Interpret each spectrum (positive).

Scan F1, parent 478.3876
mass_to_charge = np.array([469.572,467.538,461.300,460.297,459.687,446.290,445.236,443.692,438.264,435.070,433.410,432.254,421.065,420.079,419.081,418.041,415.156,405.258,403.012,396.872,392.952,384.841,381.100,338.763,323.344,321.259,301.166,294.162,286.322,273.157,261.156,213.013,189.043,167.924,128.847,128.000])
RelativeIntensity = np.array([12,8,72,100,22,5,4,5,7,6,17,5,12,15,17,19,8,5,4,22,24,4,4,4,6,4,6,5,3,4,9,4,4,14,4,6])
Best ion formula, uncertain: C29H52NO4+. A better scan would help confirm this. Some main peaks are unassigned, so the spectrum may be mixed. tR 12.4 min.

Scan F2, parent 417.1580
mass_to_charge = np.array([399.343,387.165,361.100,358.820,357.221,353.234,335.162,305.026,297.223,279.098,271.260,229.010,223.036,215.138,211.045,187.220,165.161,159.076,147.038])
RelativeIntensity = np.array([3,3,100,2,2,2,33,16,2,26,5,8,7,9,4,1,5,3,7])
Best ion formula, uncertain: C19H31O6P2+. A better scan would help confirm this. Some main peaks are unassigned, so the spectrum may be mixed. tR 12.6 min.

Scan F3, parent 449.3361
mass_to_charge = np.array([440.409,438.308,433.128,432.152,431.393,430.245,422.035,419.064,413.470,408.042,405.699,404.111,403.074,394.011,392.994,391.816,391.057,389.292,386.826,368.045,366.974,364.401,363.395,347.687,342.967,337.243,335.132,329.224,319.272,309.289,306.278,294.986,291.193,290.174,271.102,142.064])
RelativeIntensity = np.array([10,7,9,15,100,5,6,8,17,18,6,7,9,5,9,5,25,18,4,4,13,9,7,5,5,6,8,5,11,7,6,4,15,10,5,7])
Best ion formula, uncertain: C26H45N2O4+. A better scan would help confirm this. Some main peaks are unassigned, so the spectrum may be mixed. tR 12.7 min.

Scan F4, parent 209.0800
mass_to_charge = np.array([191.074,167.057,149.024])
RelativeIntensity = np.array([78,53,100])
C11H13O4+; most likely C11H12O4 as [M+H]+. No structure assigned. Some main peaks are unassigned, so the spectrum may be mixed. tR 12.9 min.

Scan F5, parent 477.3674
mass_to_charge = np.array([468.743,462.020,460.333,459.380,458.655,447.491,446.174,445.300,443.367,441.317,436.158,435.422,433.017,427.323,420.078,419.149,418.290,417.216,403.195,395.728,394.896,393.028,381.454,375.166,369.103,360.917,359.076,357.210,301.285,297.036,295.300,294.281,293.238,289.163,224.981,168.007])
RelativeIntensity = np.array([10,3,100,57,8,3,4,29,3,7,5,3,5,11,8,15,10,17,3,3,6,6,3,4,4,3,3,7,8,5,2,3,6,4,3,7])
Best ion formula, uncertain: C28H49N2O4+. A better scan would help confirm this. tR 13.1 min.

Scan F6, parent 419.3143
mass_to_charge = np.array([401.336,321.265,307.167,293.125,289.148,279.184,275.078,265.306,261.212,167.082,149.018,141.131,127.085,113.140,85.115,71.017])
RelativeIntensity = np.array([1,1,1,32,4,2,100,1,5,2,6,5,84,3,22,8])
Composition C26H43O4+; not identified further. A better scan would help confirm this. Some main peaks are unassigned, so the spectrum may be mixed. tR 13.2 min.

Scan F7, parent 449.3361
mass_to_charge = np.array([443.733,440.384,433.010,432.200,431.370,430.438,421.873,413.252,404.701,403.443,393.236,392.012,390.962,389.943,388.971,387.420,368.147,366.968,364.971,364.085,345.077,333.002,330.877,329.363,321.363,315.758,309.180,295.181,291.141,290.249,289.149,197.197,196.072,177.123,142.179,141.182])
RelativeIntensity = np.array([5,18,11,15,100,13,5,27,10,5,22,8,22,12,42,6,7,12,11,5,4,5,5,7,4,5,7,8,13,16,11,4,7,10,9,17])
Best ion formula, uncertain: C26H45N2O4+. A better scan would help confirm this. Some main peaks are unassigned, so the spectrum may be mixed. tR 13.5 min.

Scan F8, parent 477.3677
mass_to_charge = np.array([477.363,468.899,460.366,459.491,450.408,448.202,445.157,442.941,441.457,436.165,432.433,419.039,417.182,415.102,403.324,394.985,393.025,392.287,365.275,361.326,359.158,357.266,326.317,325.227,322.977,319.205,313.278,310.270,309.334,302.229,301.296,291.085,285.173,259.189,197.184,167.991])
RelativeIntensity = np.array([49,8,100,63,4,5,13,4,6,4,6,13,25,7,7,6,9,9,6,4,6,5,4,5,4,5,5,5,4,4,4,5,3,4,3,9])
Best ion formula, uncertain: C28H49N2O4+. A better scan would help confirm this. tR 13.5 min.

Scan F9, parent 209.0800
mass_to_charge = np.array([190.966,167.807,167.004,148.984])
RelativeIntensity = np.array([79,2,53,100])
Best ion formula, uncertain: C11H13O4+. Some main peaks are unassigned, so the spectrum may be mixed. tR 13.7 min.

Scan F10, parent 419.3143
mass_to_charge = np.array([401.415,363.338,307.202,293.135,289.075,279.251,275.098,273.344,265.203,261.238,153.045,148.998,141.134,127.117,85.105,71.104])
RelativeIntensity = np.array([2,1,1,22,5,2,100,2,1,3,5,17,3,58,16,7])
Best ion formula, uncertain: C26H43O4+. A better scan would help confirm this. Some main peaks are unassigned, so the spectrum may be mixed. tR 13.9 min.

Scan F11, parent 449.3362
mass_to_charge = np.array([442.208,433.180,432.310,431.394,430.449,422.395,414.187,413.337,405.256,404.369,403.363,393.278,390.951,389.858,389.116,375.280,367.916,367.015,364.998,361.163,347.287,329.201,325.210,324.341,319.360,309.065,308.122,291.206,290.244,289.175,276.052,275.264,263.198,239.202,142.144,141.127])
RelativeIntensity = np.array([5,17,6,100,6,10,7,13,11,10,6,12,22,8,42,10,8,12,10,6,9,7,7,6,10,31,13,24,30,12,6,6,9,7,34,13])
Best ion formula, uncertain: C26H45N2O4+. A better scan would help confirm this. Some main peaks are unassigned, so the spectrum may be mixed. tR 13.9 min.

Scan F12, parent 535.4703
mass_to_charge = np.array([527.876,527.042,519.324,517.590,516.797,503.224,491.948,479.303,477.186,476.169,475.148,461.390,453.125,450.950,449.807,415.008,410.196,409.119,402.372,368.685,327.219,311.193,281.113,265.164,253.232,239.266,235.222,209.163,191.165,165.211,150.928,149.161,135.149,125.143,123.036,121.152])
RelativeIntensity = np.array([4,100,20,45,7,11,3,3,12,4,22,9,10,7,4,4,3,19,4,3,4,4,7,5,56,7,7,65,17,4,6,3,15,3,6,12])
Composition C34H63O4+; not identified further. A better scan would help confirm this. Some main peaks are unassigned, so the spectrum may be mixed. tR 14.0 min.

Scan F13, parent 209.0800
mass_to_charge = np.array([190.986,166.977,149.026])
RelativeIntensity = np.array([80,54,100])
Best ion formula, uncertain: C11H13O4+. Some main peaks are unassigned, so the spectrum may be mixed. tR 14.1 min.

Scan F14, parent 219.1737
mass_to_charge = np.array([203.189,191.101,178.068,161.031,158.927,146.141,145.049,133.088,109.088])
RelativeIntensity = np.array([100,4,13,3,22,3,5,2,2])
Best ion formula, uncertain: C15H23O+. A better scan would help confirm this. Some main peaks are unassigned, so the spectrum may be mixed. tR 14.1 min.

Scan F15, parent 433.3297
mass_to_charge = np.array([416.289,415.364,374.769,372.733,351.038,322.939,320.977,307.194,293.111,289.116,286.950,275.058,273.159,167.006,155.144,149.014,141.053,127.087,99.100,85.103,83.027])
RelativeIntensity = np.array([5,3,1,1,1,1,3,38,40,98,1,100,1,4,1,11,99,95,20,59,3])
Best ion formula, uncertain: C27H45O4+. A better scan would help confirm this. Some main peaks are unassigned, so the spectrum may be mixed. tR 14.2 min.

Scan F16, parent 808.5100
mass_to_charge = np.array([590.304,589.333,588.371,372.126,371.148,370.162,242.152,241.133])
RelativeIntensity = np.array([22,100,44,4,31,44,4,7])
Best ion formula, uncertain: C48H69N3NaO6+. What was isolated is the M+2 isotope of that ion. tR 14.2 min.

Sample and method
Source: Homo sapiens
MS platform: LTQ Velos ETD
Study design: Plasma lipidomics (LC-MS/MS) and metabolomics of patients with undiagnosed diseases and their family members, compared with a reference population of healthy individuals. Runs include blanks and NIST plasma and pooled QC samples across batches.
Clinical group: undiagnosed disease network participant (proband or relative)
Method: LC-MS/MS lipidomics, positive mode
Material: blood plasma
Dataset: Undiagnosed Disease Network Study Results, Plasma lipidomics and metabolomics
